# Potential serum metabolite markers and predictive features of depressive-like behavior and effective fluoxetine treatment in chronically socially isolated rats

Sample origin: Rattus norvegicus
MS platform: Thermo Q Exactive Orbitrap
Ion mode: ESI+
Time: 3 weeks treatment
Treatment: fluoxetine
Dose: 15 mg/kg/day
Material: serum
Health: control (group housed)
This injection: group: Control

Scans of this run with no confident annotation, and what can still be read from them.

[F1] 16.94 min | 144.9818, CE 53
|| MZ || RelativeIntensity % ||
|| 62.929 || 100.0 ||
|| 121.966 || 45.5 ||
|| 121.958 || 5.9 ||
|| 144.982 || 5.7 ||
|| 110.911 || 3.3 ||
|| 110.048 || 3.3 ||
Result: Likely inorganic or metal-containing ion. (p = 0.65)

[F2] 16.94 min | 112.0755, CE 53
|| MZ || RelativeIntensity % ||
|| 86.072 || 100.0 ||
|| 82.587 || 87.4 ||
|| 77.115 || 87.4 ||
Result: The ion is C6H10NO+. A better scan would help confirm this. Much of the strong signal is not assigned to this ion.

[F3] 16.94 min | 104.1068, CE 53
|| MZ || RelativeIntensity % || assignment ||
|| 104.107 || 100.0 || C5H14NO+ precursor ||
|| 58.066 || 49.4 || C3H8N+ ||
|| 60.081 || 41.9 || C3H10N+ ||
|| 63.969 || 2.4 ||  ||
|| 85.093 || 2.3 ||  ||
|| 63.973 || 2.3 ||  ||
Result: [M]+ of C5H14NO; best candidate, uncertain: Choline, C[N+](C)(C)CCO. Class: Organonitrogen compounds. (p = 0.66).
Structure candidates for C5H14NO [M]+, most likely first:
  Choline, C[N+](C)(C)CCO: 0.66
  not listed: 0.34

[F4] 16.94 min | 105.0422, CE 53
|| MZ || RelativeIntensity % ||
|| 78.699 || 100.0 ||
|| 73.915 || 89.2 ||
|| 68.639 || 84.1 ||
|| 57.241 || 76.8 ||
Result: The ion is C4H6N2Na+. Another ion of the same compound would help confirm this. Much of the strong signal is not assigned to this ion.

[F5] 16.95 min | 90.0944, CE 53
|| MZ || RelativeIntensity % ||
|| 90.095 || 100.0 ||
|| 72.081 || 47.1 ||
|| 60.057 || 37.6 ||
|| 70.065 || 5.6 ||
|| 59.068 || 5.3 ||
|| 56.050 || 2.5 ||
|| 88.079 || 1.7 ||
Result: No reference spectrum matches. No formula scored well. The spectrum may be mixed.

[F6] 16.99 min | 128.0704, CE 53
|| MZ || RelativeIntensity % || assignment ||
|| 82.065 || 100.0 || C5H8N+ ||
|| 55.055 || 71.8 || C4H7+ ||
|| 128.071 || 32.9 || C6H10NO2+ precursor ||
|| 84.081 || 10.5 || C5H10N+ ||
|| 91.951 || 7.8 ||  ||
|| 54.034 || 6.0 || C3H4N+ ||
Result: Likely formula C6H9NO2 ([M+H]+, ion C6H10NO2+). (p = 0.73).
Structure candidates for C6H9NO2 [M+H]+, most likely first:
  4-Methylene-proline, C=C1CNC(C(=O)O)C1: 0.13
  4-methyl-2-pyrroline-5-carboxylic acid, CC1C=CNC1C(=O)O: 0.08
  2,3,4,5-tetrahydropyridine-2-carboxylic acid, O=C(O)C1CCCC=N1: 0.07
  Baikiain, O=C(O)C1CC=CCN1: 0.04
  not listed: 0.68

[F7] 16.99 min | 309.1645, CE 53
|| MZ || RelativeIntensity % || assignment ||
|| 84.081 || 100.0 || C5H10N+ ||
|| 56.050 || 31.6 || C3H6N+ ||
|| 309.167 || 30.0 || C12H25N2O7+ precursor ||
|| 86.097 || 20.8 || C5H12N+ ||
|| 139.987 || 12.8 ||  ||
|| 293.284 || 12.3 ||  ||
|| 266.967 || 11.3 ||  ||
|| 304.312 || 11.2 ||  ||
|| 55.054 || 11.1 || C4H7+ ||
|| 193.787 || 11.1 ||  ||
|| 130.087 || 11.0 || C6H12NO2+ ||
|| 291.158 || 10.8 ||  ||
Result: The ion is C12H25N2O7+. A better scan would help confirm this. (p = 0.92)

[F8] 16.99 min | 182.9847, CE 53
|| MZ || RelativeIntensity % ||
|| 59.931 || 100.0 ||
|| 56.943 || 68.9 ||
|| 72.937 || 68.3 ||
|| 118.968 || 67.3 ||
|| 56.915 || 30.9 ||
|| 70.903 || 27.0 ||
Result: Likely inorganic or metal-containing ion. (p = 0.80)
